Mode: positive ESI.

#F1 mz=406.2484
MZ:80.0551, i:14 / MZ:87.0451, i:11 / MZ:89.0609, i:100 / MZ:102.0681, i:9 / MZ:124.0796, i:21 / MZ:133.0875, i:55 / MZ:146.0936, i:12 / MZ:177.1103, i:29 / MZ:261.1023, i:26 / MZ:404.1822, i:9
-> By mass alone: 89.0609 C4H9O2+, 87.0451 C4H7O2+. Often a marker: 89.0609 (polyethylene glycol unit); isomers are possible. No formula scored well. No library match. Eluted at 2.5 min.

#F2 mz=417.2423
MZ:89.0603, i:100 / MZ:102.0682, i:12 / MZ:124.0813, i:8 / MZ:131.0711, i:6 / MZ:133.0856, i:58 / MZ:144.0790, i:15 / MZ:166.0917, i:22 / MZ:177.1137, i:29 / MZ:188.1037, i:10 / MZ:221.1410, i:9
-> Probably not a sample metabolite as such: magnesium adduct ion, MgC13H37N4O9+. Eluted at 2.5 min.

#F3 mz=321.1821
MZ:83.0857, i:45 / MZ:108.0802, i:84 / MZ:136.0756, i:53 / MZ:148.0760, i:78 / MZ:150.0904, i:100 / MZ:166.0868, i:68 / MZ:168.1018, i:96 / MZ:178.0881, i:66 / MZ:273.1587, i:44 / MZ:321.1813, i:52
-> Best ion formula, uncertain: C17H25N2O4+. Eluted at 2.6 min.
Peak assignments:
- 83.0857 C6H11+
- 108.0802 C7H10N+
- 136.0756 C8H10NO+
- 148.0760 C9H10NO+
- 166.0868 C9H12NO2+
- 168.1018 C9H14NO2+
- 273.1587 C16H21N2O2+ (CH4O2 lost)
- 321.1813 C17H25N2O4+ (precursor)

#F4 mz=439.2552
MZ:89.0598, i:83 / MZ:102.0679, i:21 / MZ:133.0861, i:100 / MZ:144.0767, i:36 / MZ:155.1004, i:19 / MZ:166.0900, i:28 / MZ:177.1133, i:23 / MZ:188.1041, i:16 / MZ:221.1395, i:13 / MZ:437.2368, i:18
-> By mass alone: 144.0767 C5H10N3O2+, 89.0598 C4H9O2+. Often a marker: 89.0598 (polyethylene glycol unit); isomers are possible. No formula scored well. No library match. Eluted at 2.5 min.

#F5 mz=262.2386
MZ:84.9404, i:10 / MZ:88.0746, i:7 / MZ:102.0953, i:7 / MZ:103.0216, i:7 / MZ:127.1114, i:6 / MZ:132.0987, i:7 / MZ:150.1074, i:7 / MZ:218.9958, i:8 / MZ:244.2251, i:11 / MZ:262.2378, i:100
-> Best ion formula, uncertain: C14H32NO3+. This scan alone may not settle the call. Eluted at 2.6 min.

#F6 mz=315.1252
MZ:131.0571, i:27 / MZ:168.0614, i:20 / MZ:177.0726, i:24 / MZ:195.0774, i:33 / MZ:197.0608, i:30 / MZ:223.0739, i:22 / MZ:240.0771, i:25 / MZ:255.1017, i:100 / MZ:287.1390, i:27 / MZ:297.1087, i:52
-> No formula scored well. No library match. Eluted at 2.7 min.

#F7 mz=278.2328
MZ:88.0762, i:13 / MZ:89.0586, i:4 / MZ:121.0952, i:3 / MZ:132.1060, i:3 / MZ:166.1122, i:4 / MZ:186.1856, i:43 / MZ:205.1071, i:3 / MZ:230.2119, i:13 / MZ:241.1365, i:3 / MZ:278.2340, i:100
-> Best ion formula, uncertain: C14H32NO4+. This scan alone may not settle the call. Eluted at 2.7 min.
Peak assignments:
- 88.0762 C4H10NO+
- 186.1856 C11H24NO+ (C3H8O3 lost)
- 230.2119 C13H28NO2+ (CH4O2 lost)
- 278.2340 C14H32NO4+ (precursor)

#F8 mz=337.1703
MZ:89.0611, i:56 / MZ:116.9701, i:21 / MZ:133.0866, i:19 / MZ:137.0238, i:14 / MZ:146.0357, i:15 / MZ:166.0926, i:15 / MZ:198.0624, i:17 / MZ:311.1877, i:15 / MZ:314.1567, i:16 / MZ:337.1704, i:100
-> By mass alone: 133.0866 C6H13O3+. Often a marker: 133.0866 (polyethylene glycol unit); isomers are possible. No formula scored well. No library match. Eluted at 2.3 min.

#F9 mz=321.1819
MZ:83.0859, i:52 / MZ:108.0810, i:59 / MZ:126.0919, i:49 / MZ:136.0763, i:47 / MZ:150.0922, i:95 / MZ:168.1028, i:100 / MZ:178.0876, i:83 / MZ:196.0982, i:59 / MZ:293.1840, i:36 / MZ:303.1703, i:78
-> Likely formula C17H24N2O4 ([M+H]+, ion C17H25N2O4+). Eluted at 2.6 min.
Peak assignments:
- 83.0859 C6H11+
- 108.0810 C7H10N+
- 126.0919 C7H12NO+
- 136.0763 C8H10NO+
- 150.0922 C9H12NO+
- 168.1028 C9H14NO2+
- 178.0876 C10H12NO2+
- 196.0982 C10H14NO3+
- 303.1703 C17H23N2O3+ (H2O lost)

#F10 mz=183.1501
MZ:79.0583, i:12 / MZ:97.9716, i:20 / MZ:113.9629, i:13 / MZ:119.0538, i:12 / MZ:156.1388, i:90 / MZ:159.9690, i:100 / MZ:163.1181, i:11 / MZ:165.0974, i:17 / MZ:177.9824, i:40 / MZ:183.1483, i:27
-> The ion is C10H19N2O+. This scan alone may not settle the call. Some main peaks are unassigned, so the spectrum may be mixed. Eluted at 2.3 min.

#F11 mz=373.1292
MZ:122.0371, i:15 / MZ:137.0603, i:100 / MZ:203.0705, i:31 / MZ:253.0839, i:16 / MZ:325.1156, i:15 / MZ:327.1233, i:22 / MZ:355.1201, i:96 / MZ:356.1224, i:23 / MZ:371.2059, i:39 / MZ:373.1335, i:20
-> Mass differences fit H2O to 355.1201, CH2O2 to 327.1233. No formula scored well. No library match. Eluted at 2.7 min.

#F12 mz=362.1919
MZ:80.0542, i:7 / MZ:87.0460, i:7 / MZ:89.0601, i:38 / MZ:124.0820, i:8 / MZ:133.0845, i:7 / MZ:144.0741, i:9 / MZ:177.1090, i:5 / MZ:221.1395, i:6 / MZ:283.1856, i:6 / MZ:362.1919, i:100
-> By mass alone: 89.0601 C4H9O2+. Often a marker: 89.0601 (polyethylene glycol unit); isomers are possible. No formula scored well. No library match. Eluted at 2.4 min.

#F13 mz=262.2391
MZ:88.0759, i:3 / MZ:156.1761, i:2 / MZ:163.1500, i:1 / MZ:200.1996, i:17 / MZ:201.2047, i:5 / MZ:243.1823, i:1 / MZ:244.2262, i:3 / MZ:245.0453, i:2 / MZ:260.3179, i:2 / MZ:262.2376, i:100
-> Best ion formula, uncertain: C14H32NO3+. This scan alone may not settle the call. Eluted at 2.6 min.

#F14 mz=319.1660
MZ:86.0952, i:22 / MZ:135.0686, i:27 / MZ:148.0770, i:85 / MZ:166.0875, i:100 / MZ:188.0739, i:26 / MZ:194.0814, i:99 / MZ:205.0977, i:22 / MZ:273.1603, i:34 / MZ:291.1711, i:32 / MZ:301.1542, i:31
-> Likely formula C17H22N2O4 ([M+H]+, ion C17H23N2O4+). Eluted at 2.6 min.
Structure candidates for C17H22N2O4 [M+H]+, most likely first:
- CCc1c(Cc2[nH]c(C(=O)O)c(C)c2CC)[nH]c(C(=O)O)c1C 0.15
- not listed 0.85
Peak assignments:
- 135.0686 C8H9NO+•
- 148.0770 C9H10NO+
- 166.0875 C9H12NO2+
- 194.0814 C10H12NO3+
- 205.0977 C11H13N2O2+
- 273.1603 C16H21N2O2+ (CH2O2 lost)
- 291.1711 C16H23N2O3+ (CO lost)
- 301.1542 C17H21N2O3+ (H2O lost)

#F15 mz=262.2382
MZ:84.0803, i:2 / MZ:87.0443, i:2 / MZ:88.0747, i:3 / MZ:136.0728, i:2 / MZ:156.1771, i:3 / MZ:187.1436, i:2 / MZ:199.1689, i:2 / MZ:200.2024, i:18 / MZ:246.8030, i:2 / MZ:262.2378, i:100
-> Best ion formula, uncertain: C14H32NO3+. Eluted at 2.6 min.
Peak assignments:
- 84.0803 C5H10N+
- 87.0443 C4H7O2+
- 199.1689 C12H23O2+ (C2H9NO lost)
- 200.2024 C12H26NO+ (C2H6O2 lost)
- 262.2378 C14H32NO3+ (precursor)

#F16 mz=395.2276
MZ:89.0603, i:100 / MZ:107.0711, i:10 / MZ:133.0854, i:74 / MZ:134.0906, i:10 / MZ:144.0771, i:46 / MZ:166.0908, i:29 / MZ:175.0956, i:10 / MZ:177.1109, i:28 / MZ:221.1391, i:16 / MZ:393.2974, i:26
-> Best ion formula, uncertain: C18H35O9+. This scan alone may not settle the call. Eluted at 2.4 min.
Peak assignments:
- 89.0603 C4H9O2+
- 107.0711 C4H11O3+
- 133.0854 C6H13O3+
- 221.1391 C10H21O5+

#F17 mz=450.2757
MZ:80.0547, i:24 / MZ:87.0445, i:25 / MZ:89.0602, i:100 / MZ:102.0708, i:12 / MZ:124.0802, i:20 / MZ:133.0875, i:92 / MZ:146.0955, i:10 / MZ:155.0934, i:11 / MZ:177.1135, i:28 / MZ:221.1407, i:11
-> By mass alone: 89.0602 C4H9O2+, 87.0445 C4H7O2+. Often a marker: 89.0602 (polyethylene glycol unit); isomers are possible. No formula scored well. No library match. Eluted at 2.5 min.

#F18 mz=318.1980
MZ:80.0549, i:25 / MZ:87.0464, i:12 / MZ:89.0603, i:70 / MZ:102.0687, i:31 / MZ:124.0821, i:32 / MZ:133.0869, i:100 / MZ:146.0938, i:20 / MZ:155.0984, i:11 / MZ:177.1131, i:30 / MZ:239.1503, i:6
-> By mass alone: 89.0603 C4H9O2+. Often a marker: 89.0603 (polyethylene glycol unit); isomers are possible. No formula scored well. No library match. Eluted at 2.3 min.

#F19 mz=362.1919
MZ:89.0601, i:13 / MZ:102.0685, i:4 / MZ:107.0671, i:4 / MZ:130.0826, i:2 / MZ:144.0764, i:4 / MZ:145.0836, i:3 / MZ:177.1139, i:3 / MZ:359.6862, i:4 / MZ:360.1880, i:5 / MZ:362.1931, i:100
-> By mass alone: 144.0764 C5H10N3O2+, 89.0601 C4H9O2+. Often a marker: 89.0601 (polyethylene glycol unit); isomers are possible. No formula scored well. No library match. Eluted at 2.3 min.

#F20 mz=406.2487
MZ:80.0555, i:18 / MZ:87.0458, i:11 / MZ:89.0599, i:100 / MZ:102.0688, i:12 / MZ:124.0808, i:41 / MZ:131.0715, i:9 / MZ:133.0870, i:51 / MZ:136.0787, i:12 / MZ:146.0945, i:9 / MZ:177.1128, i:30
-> By mass alone: 133.0870 C6H13O3+, 131.0715 C6H11O3+, 89.0599 C4H9O2+. Often a marker: 133.0870 (polyethylene glycol unit), 89.0599 (polyethylene glycol unit); isomers are possible. No formula scored well. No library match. Eluted at 2.5 min.

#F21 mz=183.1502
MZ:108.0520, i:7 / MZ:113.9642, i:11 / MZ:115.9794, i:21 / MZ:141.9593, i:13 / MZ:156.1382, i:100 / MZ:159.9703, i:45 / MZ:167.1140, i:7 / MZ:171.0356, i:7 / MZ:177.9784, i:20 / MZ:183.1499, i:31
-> The ion is C10H19N2O+. This scan alone may not settle the call. Eluted at 2.3 min.

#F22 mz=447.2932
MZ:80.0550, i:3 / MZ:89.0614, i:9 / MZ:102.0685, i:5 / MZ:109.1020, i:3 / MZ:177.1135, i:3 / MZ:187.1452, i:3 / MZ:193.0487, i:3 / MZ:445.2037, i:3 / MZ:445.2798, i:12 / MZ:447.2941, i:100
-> By mass alone: 109.1020 C8H13+. No formula scored well. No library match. Eluted at 2.7 min.

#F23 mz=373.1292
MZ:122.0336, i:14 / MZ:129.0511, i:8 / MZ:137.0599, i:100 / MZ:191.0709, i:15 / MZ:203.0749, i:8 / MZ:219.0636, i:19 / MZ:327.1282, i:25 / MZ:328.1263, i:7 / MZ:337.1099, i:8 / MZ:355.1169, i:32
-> Best ion formula, uncertain: C20H21O7+. Eluted at 2.7 min.
Structure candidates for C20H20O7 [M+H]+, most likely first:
- COc1cc(O)cc(C2OC(=O)C3C(c4cc(O)cc(OC)c4)OCC23)c1 0.14
- COc1cc(CC2C(=O)OCC2C(=O)c2ccc(O)c(OC)c2)ccc1O 0.04
- not listed 0.82
Peak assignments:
- 137.0599 C8H9O2+
- 191.0709 C11H11O3+
- 337.1099 C20H17O5+ (2 H2O lost)
- 355.1169 C20H19O6+ (H2O lost)

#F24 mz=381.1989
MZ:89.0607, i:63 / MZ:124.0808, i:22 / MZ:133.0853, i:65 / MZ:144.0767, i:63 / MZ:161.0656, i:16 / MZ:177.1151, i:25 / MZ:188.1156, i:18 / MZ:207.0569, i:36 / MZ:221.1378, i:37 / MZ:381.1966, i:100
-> By mass alone: 144.0767 C5H10N3O2+, 89.0607 C4H9O2+. Often a marker: 89.0607 (polyethylene glycol unit); isomers are possible. No formula scored well. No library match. Eluted at 2.4 min.

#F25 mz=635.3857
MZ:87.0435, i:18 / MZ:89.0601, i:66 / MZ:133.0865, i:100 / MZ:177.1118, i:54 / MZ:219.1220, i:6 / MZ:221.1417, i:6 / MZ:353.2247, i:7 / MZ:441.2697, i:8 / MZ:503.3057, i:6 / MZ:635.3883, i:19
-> Tentatively HO-PEG14-OH, OCCOCCOCCOCCOCCOCCOCCOCCOCCOCCOCCOCCOCCOCCO (C28H58O15, [M+H]+). Class: Organooxygen compounds. Eluted at 2.3 min.
Structure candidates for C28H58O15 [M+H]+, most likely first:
- HO-PEG14-OH, OCCOCCOCCOCCOCCOCCOCCOCCOCCOCCOCCOCCOCCOCCO 0.65
- not listed 0.35
Peak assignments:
- 87.0435 C4H7O2+
- 89.0601 C4H9O2+
- 133.0865 C6H13O3+
- 177.1118 C8H17O4+
- 219.1220 C10H19O5+
- 441.2697 C20H41O10+
- 503.3057 C22H47O12+

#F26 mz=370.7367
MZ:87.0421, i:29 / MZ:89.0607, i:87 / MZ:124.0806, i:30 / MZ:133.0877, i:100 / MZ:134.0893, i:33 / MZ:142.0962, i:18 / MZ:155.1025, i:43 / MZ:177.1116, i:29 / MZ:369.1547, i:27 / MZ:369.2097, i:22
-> By mass alone: 89.0607 C4H9O2+. Often a marker: 89.0607 (polyethylene glycol unit); isomers are possible. No formula scored well. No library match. Eluted at 2.4 min.

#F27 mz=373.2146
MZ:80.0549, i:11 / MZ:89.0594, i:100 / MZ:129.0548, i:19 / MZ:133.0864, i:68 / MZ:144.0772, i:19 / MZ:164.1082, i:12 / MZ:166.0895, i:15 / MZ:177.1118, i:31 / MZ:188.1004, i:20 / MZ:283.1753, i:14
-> By mass alone: 164.1082 C10H14NO+, 89.0594 C4H9O2+. Often a marker: 89.0594 (polyethylene glycol unit); isomers are possible. No formula scored well. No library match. Eluted at 2.4 min.

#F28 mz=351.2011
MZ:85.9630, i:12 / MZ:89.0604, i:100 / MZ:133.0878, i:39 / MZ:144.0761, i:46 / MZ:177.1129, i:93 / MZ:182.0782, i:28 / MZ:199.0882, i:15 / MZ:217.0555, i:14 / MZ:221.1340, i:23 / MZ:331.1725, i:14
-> Best ion formula, uncertain: C16H31O8+. Eluted at 2.3 min.

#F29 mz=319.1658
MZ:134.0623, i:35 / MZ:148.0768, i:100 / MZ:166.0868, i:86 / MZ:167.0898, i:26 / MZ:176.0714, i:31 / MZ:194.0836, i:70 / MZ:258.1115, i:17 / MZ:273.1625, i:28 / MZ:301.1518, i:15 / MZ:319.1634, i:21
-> Likely formula C17H22N2O4 ([M+H]+, ion C17H23N2O4+). This scan alone may not settle the call. Eluted at 2.5 min.
Structure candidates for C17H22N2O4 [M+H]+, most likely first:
- CCc1c(Cc2[nH]c(C(=O)O)c(C)c2CC)[nH]c(C(=O)O)c1C 0.11
- not listed 0.89
Peak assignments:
- 148.0768 C9H10NO+
- 166.0868 C9H12NO2+
- 176.0714 C10H10NO2+
- 258.1115 C15H16NO3+ (C2H7NO lost)
- 319.1634 C17H23N2O4+ (precursor)

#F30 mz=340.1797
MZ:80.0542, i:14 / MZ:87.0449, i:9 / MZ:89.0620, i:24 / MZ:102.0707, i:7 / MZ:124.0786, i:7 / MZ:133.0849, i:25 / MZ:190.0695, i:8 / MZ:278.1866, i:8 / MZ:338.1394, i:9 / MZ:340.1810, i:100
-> By mass alone: 87.0449 C4H7O2+. No formula scored well. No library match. Eluted at 2.3 min.

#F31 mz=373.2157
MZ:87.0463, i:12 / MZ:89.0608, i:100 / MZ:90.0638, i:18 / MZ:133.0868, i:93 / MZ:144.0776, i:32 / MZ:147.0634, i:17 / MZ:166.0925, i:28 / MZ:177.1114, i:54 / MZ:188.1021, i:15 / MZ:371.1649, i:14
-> By mass alone: 133.0868 C6H13O3+, 89.0608 C4H9O2+. Often a marker: 133.0868 (polyethylene glycol unit), 89.0608 (polyethylene glycol unit); isomers are possible. No formula scored well. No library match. Eluted at 2.4 min.

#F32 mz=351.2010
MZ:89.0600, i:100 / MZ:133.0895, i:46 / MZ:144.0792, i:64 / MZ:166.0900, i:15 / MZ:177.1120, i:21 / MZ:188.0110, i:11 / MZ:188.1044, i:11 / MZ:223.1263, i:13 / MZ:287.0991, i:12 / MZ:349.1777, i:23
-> Best ion formula, uncertain: C16H31O8+. This scan alone may not settle the call. Eluted at 2.3 min.
Structure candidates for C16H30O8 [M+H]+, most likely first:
- OCCOCCOCCOCC#CCOCCOCCOCCO 0.06
- C#COCCOCCOCCOCCOCCOCCOCCO 0.04
- not listed 0.90
Peak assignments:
- 89.0600 C4H9O2+
- 177.1120 C8H17O4+

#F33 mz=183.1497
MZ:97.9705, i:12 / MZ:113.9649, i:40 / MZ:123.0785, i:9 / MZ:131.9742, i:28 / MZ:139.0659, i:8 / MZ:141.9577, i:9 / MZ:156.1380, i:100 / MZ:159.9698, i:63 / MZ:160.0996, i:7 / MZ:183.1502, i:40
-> Likely formula C10H18N2O ([M+H]+, ion C10H19N2O+). Some main peaks are unassigned, so the spectrum may be mixed. Eluted at 2.3 min.

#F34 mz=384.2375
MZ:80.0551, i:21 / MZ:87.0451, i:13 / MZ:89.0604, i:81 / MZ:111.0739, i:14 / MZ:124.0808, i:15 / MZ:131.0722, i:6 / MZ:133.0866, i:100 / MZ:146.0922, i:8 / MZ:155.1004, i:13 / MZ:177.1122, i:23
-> Best ion formula, uncertain: C20H34NO6+. This scan alone may not settle the call. Eluted at 2.4 min.
Peak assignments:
- 87.0451 C4H7O2+
- 89.0604 C4H9O2+
- 133.0866 C6H13O3+
- 177.1122 C8H17O4+

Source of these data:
Organism or sample type: Homo sapiens
Instrument: maXis
Material: feces (swab extract)
Extract: 90% ethanol
Data set: AMG 500 09202016
Accession: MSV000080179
